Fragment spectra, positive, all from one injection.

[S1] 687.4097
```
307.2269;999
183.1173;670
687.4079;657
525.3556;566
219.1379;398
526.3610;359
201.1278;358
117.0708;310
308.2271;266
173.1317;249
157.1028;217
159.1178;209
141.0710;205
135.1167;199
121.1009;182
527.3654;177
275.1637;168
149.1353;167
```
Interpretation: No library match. Formula: undetermined. Neutral losses: C6H10O5 to 525.3556. Fragments with one fitting formula: 159.1178 C12H15+, 135.1167 C10H15+, 121.1009 C9H13+, 117.0708 C9H9+. Eluted at 8.4 min.

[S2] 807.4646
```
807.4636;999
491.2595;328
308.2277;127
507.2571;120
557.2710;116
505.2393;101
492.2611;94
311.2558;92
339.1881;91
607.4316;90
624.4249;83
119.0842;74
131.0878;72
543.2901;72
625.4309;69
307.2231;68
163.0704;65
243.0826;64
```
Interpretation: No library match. Formula: undetermined. Eluted at 8.4 min.

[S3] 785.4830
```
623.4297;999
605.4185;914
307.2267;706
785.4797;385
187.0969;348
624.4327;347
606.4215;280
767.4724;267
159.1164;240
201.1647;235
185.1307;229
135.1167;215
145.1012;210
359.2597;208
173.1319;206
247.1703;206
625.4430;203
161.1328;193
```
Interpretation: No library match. Formula: undetermined. Neutral losses: H2O to 767.4724, C6H10O5 to 623.4297, C6H12O6 to 605.4185. Fragments with one fitting formula: 173.1319 C13H17+, 161.1328 C12H17+, 159.1164 C12H15+, 145.1012 C11H13+, 135.1167 C10H15+. Eluted at 8.5 min.

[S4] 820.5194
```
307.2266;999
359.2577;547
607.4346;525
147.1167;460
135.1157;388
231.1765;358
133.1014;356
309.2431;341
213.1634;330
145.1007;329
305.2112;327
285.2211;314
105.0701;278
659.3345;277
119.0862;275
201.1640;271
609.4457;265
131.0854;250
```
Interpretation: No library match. Formula: undetermined. Fragments with one fitting formula: 147.1167 C11H15+, 145.1007 C11H13+, 133.1014 C10H13+, 131.0854 C10H11+, 119.0862 C9H11+, 105.0701 C8H9+. Eluted at 8.6 min.

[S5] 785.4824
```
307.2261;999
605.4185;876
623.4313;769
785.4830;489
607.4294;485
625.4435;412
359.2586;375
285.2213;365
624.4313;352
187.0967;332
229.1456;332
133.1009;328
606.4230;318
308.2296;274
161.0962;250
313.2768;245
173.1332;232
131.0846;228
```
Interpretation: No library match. Formula: undetermined. Neutral losses: C6H10O5 to 623.4313, C6H12O6 to 605.4185. Fragments with one fitting formula: 173.1332 C13H17+, 133.1009 C10H13+. Eluted at 8.6 min.

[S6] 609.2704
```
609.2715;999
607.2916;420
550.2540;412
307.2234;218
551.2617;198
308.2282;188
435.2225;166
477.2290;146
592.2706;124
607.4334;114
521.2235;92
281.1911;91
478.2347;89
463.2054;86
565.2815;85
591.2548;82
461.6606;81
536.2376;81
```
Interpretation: Tentative composition C35H37N4O6+. Likely class: Tetrapyrroles and derivatives. Confidence 0.54. Eluted at 8.6 min.
Peak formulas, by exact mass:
  281.1911 = C20H25O+
  463.2054 = C33H25N3+•
  477.2290 = C30H29N4O2+
  550.2540 = C33H34N4O4+•
  551.2617 = C33H35N4O4+
  565.2815 = C34H37N4O4+
  592.2706 = C35H36N4O5+•
  609.2715 = precursor

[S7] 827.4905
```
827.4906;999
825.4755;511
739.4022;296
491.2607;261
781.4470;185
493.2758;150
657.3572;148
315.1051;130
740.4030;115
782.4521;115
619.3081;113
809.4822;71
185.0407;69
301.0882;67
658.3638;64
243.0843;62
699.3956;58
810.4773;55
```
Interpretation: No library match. Formula: undetermined. Neutral losses: H2O to 809.4822, C2H6O to 781.4470. Eluted at 8.7 min.

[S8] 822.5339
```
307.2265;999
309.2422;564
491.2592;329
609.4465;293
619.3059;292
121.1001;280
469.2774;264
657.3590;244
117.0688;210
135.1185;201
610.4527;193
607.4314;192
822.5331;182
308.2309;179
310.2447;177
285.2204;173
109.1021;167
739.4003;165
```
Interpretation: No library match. Formula: undetermined. Fragments with one fitting formula: 109.1021 C8H13+. Eluted at 8.7 min.

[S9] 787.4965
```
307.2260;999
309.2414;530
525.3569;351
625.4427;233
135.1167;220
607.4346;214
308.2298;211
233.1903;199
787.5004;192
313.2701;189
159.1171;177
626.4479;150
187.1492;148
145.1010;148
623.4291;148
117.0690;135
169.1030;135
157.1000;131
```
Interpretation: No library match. Formula: undetermined. Neutral losses: C6H10O5 to 625.4427, C6H12O6 to 607.4346. Fragments with one fitting formula: 159.1171 C12H15+, 145.1010 C11H13+, 135.1167 C10H15+. Eluted at 8.7 min.

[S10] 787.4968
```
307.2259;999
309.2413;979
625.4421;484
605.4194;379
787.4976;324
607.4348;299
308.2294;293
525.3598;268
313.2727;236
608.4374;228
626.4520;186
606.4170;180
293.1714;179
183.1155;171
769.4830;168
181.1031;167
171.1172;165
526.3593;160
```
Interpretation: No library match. Formula: undetermined. Neutral losses: H2O to 769.4830, C6H10O5 to 625.4421, C6H12O6 to 607.4348. Fragments with one fitting formula: 171.1172 C13H15+. Eluted at 8.7 min.

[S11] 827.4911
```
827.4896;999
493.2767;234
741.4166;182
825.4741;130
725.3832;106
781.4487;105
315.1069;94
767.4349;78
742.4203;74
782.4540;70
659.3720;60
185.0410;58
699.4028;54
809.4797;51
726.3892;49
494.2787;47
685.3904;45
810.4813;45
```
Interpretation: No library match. Formula: undetermined. Neutral losses: H2O to 809.4797, C2H6O to 781.4487. Eluted at 8.8 min.

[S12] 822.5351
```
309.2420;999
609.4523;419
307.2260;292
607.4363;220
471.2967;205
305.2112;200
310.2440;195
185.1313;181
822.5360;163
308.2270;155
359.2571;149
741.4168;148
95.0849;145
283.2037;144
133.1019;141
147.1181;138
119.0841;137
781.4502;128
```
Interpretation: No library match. Formula: undetermined. Fragments with one fitting formula: 133.1019 C10H13+, 95.0849 C7H11+. Eluted at 8.8 min.

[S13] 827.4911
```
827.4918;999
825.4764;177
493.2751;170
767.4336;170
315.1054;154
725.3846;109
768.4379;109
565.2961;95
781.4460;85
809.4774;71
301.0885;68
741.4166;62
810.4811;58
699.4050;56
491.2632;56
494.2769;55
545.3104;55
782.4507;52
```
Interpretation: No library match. Formula: undetermined. Neutral losses: H2O to 809.4774, C2H6O to 781.4460. Eluted at 8.8 min.

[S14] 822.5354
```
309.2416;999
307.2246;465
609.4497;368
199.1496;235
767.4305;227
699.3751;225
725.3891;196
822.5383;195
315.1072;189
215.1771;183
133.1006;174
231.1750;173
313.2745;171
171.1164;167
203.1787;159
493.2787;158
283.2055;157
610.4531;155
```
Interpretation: Tentative composition C45H76NO12+. Confidence 0.57. Eluted at 8.8 min.
Peak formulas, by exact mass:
  133.1006 = C10H13+
  171.1164 = C13H15+
  203.1787 = C15H23+
  231.1750 = C16H23O+
  283.2055 = C20H27O+
  307.2246 = C19H31O3+
  309.2416 = C19H33O3+
  313.2745 = C19H37O3+
  315.1072 = C14H19O8+
  493.2787 = C27H41O8+
  609.4497 = C39H61O5+
  822.5383 = precursor

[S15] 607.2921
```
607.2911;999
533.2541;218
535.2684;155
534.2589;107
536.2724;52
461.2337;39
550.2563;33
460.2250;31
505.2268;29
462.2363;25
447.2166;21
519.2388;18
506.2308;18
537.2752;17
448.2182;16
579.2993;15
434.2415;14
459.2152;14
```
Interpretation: Tentative composition C36H39N4O5+. Another ion of the same compound would help confirm this. Confidence 0.62. Eluted at 8.9 min.
Peak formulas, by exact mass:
  434.2415 = C26H32N3O3+
  461.2337 = C30H29N4O+
  462.2363 = C27H32N3O4+
  505.2268 = C33H31NO4+•
  506.2308 = C33H32NO4+
  519.2388 = C32H31N4O3+
  533.2541 = C33H33N4O3+
  535.2684 = C33H35N4O3+
  550.2563 = C35H36NO5+
  579.2993 = C35H39N4O4+
  607.2911 = precursor

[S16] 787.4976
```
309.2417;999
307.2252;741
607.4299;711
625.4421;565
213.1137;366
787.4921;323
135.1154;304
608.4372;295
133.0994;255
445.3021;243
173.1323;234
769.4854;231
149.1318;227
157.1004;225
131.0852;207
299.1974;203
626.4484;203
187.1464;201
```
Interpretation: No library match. Formula: undetermined. Neutral losses: H2O to 769.4854, C6H10O5 to 625.4421, C6H12O6 to 607.4299. Fragments with one fitting formula: 173.1323 C13H17+, 157.1004 C12H13+, 149.1318 C11H17+, 131.0852 C10H11+. Eluted at 8.9 min.

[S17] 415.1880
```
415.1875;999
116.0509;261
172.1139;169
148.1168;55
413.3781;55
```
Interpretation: Tentative composition C18H36N2NaOS3+. Another ion of the same compound would help confirm this. Eluted at 9.0 min.

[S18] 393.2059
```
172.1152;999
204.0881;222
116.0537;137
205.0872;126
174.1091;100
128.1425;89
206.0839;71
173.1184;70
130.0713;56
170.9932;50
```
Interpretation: Likely formula C18H36N2OS3 ([M+H]+, ion C18H37N2OS3+). Confidence 0.85. Eluted at 9.0 min.
Peak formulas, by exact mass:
  116.0537 = C5H10NS+
  128.1425 = C8H18N+
  170.9932 = C7H7OS2+
  172.1152 = C9H18NS+
  204.0881 = C9H18NS2+
Ranked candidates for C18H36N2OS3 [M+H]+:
  CCCCN(CCCC)C(=O)SSC(=S)N(CCCC)CCCC (in silico) 19%
  other 81%

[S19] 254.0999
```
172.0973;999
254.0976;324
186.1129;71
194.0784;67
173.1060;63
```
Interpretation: Likely formula C10H17NO5 ([M+Na]+, ion C10H17NNaO5+). Likely class: Carboxylic acids and derivatives. Confidence 0.90. Eluted at 9.1 min.
Peak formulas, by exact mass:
  172.0973 = C8H14NO3+
  186.1129 = C9H16NO3+
  194.0784 = C8H13NNaO3+
  254.0976 = precursor
Ranked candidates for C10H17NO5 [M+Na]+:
  2-[acetyl(2-acetyloxyethyl)amino]ethyl acetate, CC(=O)OCCN(CCOC(C)=O)C(C)=O 42%
  (2-acetamido-3-acetyloxybutyl) acetate, CC(=O)NC(COC(C)=O)C(C)OC(C)=O 4%
  CC(=O)OCC(COC(C)=O)N(C)C(C)=O (in silico) 3%
  other 51%

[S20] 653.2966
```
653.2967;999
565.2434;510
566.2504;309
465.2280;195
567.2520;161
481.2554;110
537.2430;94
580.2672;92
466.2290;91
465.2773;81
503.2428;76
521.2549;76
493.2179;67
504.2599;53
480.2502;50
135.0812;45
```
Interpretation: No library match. Formula: undetermined. Neutral losses: C5H8O4 to 521.2549. Fragments with one fitting formula: 135.0812 C9H11O+. Eluted at 9.1 min.

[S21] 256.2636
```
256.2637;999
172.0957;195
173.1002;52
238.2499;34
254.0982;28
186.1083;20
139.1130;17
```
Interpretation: Tentative composition C16H34NO+. Eluted at 9.2 min.

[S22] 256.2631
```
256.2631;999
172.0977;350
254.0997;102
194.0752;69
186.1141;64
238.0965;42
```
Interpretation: Tentative composition C16H34NO+. Eluted at 9.2 min.

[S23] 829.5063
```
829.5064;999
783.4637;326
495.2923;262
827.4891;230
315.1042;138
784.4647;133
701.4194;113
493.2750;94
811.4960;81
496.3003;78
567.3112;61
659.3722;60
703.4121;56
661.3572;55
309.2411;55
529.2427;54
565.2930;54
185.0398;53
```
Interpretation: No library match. Formula: undetermined. Neutral losses: H2O to 811.4960, C2H6O to 783.4637. Eluted at 9.3 min.

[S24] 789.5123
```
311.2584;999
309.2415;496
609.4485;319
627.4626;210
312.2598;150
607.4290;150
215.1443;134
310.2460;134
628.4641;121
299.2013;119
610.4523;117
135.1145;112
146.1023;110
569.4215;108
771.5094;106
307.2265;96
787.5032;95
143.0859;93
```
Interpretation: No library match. Formula: undetermined. Neutral losses: C6H12O6 to 609.4485. Fragments with one fitting formula: 143.0859 C11H11+. Eluted at 9.3 min.

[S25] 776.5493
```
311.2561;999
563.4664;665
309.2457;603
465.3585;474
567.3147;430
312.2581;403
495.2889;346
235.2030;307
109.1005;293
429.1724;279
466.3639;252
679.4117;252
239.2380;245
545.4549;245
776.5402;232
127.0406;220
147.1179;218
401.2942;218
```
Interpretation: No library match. Formula: undetermined. Fragments with one fitting formula: 147.1179 C11H15+, 109.1005 C8H13+. Eluted at 9.4 min.

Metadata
Organism or sample type: Cyanobacteria
MS platform: maXis
Title: Cyanobacteria Plate 32 33 34
MassIVE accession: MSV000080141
